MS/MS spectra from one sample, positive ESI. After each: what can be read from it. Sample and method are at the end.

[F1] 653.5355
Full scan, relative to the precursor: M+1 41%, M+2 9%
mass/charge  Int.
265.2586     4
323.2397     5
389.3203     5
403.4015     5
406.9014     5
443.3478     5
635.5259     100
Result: Precursor loses H2O to 635.5259. Ranked ion formulas (unconfirmed): C40H69N4O3+, score 0.09. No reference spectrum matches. Elutes at 94.4 min. Energy setting: 35.

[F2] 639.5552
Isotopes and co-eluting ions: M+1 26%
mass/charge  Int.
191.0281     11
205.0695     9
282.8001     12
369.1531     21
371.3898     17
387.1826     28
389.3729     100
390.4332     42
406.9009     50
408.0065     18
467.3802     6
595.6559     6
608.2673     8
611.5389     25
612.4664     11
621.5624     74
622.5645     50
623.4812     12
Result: Tentative composition C39H75O6+. This scan alone may not settle the call. Some main peaks are unassigned, so the spectrum may be mixed. Elutes at 94.5 min. Energy setting: 35.

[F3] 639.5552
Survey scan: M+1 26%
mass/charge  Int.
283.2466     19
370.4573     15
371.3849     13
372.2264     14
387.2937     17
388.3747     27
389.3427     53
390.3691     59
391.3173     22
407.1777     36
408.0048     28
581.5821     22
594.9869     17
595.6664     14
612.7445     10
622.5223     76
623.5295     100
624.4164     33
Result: Tentative composition C39H75O6+. This scan alone may not settle the call. Elutes at 94.5 min. Energy setting: 35.

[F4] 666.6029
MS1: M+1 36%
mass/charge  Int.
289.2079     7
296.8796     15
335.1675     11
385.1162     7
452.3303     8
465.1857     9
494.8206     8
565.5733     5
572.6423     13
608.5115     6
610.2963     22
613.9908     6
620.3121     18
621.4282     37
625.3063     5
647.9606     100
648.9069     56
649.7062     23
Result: Tentative composition C41H80NO5+. This scan alone may not settle the call. Some main peaks are unassigned, so the spectrum may be mixed. Elutes at 94.5 min. Energy setting: 35.

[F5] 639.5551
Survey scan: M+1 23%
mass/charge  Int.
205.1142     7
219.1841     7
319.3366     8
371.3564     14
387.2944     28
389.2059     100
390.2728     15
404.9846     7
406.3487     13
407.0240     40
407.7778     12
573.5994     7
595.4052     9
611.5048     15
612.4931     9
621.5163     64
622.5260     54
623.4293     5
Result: Tentative composition C39H75O6+. This scan alone may not settle the call. Some main peaks are unassigned, so the spectrum may be mixed. Elutes at 94.5 min. Energy setting: 35.

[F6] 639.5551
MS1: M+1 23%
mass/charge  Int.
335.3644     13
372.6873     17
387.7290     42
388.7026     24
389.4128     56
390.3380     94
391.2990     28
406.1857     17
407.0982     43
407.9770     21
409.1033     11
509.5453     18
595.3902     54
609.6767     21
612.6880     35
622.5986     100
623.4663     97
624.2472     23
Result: Tentative composition C39H75O6+. This scan alone may not settle the call. Some main peaks are unassigned, so the spectrum may be mixed. Elutes at 94.5 min. Energy setting: 35.

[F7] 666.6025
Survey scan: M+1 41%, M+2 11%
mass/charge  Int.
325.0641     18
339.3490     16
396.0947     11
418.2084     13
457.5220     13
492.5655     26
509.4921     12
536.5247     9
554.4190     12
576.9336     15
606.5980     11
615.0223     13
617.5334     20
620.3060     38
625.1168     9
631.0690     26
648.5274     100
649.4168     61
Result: Tentative composition C41H80NO5+. This scan alone may not settle the call. Some main peaks are unassigned, so the spectrum may be mixed. Elutes at 94.5 min. Energy setting: 35.

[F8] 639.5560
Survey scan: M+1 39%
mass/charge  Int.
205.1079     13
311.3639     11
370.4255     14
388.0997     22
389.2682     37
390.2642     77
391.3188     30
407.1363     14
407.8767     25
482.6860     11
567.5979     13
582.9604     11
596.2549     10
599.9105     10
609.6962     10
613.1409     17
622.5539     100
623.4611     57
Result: Tentative composition C39H75O6+. This scan alone may not settle the call. Some main peaks are unassigned, so the spectrum may be mixed. Elutes at 94.5 min. Energy setting: 35.

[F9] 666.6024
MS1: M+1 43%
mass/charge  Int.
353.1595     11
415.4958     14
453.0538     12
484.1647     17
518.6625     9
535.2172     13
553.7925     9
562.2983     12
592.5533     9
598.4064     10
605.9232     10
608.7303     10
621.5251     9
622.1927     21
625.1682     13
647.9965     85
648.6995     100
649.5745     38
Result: Tentative composition C41H80NO5+. Some main peaks are unassigned, so the spectrum may be mixed. Elutes at 94.6 min. Energy setting: 35.

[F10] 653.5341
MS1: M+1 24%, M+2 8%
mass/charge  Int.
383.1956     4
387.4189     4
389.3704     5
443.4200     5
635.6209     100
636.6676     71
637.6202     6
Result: Reads as inorganic or metal-containing ion. This scan alone may not settle the call. Elutes at 94.6 min. Energy setting: 35.

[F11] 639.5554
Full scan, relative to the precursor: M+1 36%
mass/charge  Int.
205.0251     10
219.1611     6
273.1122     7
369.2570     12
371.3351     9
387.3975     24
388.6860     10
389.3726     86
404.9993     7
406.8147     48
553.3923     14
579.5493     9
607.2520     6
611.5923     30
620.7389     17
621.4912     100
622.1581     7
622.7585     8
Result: Tentative composition C39H75O6+. This scan alone may not settle the call. Some main peaks are unassigned, so the spectrum may be mixed. Elutes at 94.6 min. Energy setting: 35.

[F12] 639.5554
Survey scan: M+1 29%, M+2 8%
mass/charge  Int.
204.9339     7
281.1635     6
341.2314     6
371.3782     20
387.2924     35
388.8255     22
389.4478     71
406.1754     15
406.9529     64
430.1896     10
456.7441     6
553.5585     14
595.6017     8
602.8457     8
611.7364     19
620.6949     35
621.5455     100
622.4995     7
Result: Tentative composition C39H75O6+. Some main peaks are unassigned, so the spectrum may be mixed. Elutes at 94.6 min. Energy setting: 35.

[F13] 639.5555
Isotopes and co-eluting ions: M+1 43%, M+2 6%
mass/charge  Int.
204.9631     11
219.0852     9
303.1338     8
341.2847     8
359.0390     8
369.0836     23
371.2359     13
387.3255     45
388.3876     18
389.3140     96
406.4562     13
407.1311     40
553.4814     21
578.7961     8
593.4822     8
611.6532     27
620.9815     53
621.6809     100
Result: Tentative composition C39H75O6+. This scan alone may not settle the call. Some main peaks are unassigned, so the spectrum may be mixed. Elutes at 94.7 min. Energy setting: 35.

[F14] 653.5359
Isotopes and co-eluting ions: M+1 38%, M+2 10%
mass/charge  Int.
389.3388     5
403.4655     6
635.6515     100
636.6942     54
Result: Reads as inorganic or metal-containing ion. Elutes at 94.7 min. Energy setting: 35.

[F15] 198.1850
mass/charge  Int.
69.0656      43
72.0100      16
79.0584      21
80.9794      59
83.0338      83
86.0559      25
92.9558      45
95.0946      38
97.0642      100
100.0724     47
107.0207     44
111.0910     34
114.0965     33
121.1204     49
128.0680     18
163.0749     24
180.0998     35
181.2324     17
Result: Tentative composition C12H24NO+. Some main peaks are unassigned, so the spectrum may be mixed. The spectrum may be mixed. Elutes at 94.7 min. Energy setting: 35.

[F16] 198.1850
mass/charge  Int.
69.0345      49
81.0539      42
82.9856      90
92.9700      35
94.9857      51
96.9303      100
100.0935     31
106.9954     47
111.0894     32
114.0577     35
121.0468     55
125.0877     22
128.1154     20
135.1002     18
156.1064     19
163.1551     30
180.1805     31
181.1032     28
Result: Tentative composition C12H24NO+. Some main peaks are unassigned, so the spectrum may be mixed. Elutes at 94.8 min. Energy setting: 35.

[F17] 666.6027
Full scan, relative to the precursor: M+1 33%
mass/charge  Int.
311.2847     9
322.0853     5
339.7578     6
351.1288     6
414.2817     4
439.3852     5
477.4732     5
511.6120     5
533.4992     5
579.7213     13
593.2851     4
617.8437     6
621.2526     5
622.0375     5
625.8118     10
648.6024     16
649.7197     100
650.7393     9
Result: Tentative composition C41H80NO5+. Some main peaks are unassigned, so the spectrum may be mixed. Elutes at 94.8 min. Energy setting: 35.

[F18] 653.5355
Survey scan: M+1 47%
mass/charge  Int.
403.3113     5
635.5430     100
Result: Reads as inorganic or metal-containing ion. This scan alone may not settle the call. Elutes at 94.8 min. Energy setting: 35.

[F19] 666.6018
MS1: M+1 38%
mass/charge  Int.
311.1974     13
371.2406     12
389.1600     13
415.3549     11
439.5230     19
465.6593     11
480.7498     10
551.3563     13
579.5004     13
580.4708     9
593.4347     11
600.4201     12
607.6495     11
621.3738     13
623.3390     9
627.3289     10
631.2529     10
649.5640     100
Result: Tentative composition C41H80NO5+. This scan alone may not settle the call. Some main peaks are unassigned, so the spectrum may be mixed. Elutes at 94.8 min. Energy setting: 35.

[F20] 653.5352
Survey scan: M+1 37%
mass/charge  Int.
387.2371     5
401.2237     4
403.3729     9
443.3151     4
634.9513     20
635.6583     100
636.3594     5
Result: Reads as inorganic or metal-containing ion. This scan alone may not settle the call. Elutes at 94.8 min. Energy setting: 35.

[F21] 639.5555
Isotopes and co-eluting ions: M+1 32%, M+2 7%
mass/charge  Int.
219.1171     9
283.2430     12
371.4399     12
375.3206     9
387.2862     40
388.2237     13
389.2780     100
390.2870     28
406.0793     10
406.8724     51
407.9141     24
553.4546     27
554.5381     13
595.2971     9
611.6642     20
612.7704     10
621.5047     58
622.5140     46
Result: Tentative composition C39H75O6+. This scan alone may not settle the call. Some main peaks are unassigned, so the spectrum may be mixed. Elutes at 94.9 min. Energy setting: 35.

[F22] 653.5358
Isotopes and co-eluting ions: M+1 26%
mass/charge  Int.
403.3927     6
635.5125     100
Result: Reads as inorganic or metal-containing ion. This scan alone may not settle the call. Elutes at 94.9 min. Energy setting: 35.

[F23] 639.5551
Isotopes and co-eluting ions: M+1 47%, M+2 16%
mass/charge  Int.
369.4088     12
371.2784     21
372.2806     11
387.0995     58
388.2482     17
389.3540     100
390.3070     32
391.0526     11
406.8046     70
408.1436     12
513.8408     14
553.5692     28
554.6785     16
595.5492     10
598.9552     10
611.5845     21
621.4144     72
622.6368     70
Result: Tentative composition C39H75O6+. This scan alone may not settle the call. Some main peaks are unassigned, so the spectrum may be mixed. Elutes at 94.9 min. Energy setting: 35.

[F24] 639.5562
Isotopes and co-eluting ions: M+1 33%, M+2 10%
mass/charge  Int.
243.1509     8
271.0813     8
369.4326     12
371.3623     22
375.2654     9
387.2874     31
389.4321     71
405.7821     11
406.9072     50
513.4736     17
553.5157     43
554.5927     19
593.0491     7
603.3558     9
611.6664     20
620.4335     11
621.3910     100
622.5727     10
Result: Tentative composition C39H75O6+. This scan alone may not settle the call. Some main peaks are unassigned, so the spectrum may be mixed. Elutes at 95.0 min. Energy setting: 35.

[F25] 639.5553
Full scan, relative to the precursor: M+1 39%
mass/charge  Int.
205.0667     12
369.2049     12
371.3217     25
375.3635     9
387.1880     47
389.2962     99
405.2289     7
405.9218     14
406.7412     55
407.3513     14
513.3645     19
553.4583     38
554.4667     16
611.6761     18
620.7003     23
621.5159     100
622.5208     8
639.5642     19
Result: Tentative composition C39H75O6+. This scan alone may not settle the call. Some main peaks are unassigned, so the spectrum may be mixed. Elutes at 95.1 min. Energy setting: 35.

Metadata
Instrument: LTQ-FT (Thermo Fisher Scientific)
Sample: blank or medium control
Data set: LC-MS analysis of parsley
